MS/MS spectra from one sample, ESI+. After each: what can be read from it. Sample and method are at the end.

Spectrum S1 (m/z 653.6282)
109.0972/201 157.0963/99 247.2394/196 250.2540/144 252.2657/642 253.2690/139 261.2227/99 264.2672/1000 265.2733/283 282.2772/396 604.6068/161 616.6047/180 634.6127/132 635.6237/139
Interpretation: Tentatively the lipid Cer 41:1;O3 (C41H81NO4, [M+H]+). What was isolated is the M+1 isotope of that ion. (p = 0.55). Elutes at 9.9 min.

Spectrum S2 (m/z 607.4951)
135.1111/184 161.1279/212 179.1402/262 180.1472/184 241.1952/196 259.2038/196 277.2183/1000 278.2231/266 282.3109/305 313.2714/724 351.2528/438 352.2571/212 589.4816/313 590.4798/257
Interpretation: Tentative composition C37H67O6+. Elutes at 11.2 min.

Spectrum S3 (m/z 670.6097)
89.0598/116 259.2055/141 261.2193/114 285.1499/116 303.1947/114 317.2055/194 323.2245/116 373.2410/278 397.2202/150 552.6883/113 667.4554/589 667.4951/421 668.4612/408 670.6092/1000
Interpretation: Composition C42H81NNaO3+; not identified further. Another ion of the same compound would help confirm this. Elutes at 9.7 min.

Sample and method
Source given for the study: Homo sapiens
Instrument: maXis
Preparation in this study: Sputum-derived communities cultured in tubes, sectioned by depth, extracted with solvent; LC-MS/MS on a Bruker maXis.
Study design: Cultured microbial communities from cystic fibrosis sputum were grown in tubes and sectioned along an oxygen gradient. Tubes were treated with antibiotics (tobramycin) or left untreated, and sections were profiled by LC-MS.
Material: sputum culture section
Project: 3D WinCF Tubes
